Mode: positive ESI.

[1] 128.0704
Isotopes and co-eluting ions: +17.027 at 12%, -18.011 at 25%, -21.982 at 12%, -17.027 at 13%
42.0434,22 / 43.9136,26 / 55.0546,25 "C4H7+ loss of C2H3NO2" / 60.9339,29 / 82.0652,90 "C5H8N+ loss of CH2O2" / 128.0708,100 "C6H10NO2+ precursor"
Annotation: C6H10NO2+; most likely C6H9NO2 as [M+H]+. No structure assigned. tR 9.3 min. CE 50.
Ranked candidates for C6H9NO2 [M+H]+: 2,3,4,5-tetrahydropyridine-2-carboxylic acid, O=C(O)C1CCCC=N1 (0.28) | 4-Methylene-proline, C=C1CNC(C(=O)O)C1 (0.10) | [(2R)-4-methylidenepyrrolidin-2-yl] formate, C=C1CNC(OC=O)C1 (0.07) | Baikiain, O=C(O)C1CC=CCN1 (0.03) | other (0.52)

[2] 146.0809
58.0651,18 "C3H8N+ loss of C3H4O3" / 72.0808,100 "C4H10N+ loss of C2H2O3" / 86.0966,21 / 87.0441,19 "C4H7O2+ loss of C2H5NO" / 112.1126,16
Annotation: C6H12NO3+; most likely C6H11NO3 as [M+H]+. No structure assigned. Class: Carboxylic acids and derivatives. The spectrum may be mixed. tR 9.3 min. CE 50.

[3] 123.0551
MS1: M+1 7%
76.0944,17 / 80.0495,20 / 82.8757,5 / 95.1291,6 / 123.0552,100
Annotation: C6H7N2O+; most likely C6H6N2O as [M+H]+. No structure assigned. tR 9.3 min. CE 50.

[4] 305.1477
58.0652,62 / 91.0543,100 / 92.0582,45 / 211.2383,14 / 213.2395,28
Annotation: Small ions: 91.0543 C7H7+, 58.0652 C3H8N+. Formula: undetermined. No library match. The spectrum may be mixed. tR 9.3 min. CE 50.

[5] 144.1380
72.0807,100 "C4H10N+ loss of C4H8O" / 73.1070,11 / 98.0601,21
Annotation: C8H18NO+; most likely C8H17NO as [M+H]+. No structure assigned. The spectrum may be mixed. tR 9.3 min. CE 50.

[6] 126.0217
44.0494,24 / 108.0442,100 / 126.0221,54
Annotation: The ion is C2H8NO3S+. This scan alone may not settle the call. The spectrum may be mixed. tR 9.3 min. CE 50.

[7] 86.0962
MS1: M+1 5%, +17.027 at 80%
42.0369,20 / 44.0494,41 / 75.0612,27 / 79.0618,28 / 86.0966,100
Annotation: The ion is C5H12N+. May be an in-source fragment. tR 9.3 min. CE 50.

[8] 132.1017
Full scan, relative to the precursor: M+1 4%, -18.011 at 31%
44.0494,36 "C2H6N+ loss of C4H8O2" / 68.0492,4 / 69.0698,8 "C5H9+ loss of CH5NO2" / 86.0602,6 "C4H8NO+ loss of C2H6O" / 86.0963,100 "C5H12N+ loss of CH2O2" / 90.0548,33 "C3H8NO2+ loss of C3H6" / 132.1017,5 "C6H14NO2+ precursor"
Annotation: Likely Leucine, CC(C)CC(N)C(=O)O or a close isomer (C6H13NO2, [M+H]+). Class: Carboxylic acids and derivatives. tR 9.3 min. CE 50.
Ranked candidates for C6H13NO2 [M+H]+: Leucine, CC(C)CC(N)C(=O)O (0.80) | other (0.20)

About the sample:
Instrument: Thermo Orbitrap Exploris 240
Run type: pooled QC
This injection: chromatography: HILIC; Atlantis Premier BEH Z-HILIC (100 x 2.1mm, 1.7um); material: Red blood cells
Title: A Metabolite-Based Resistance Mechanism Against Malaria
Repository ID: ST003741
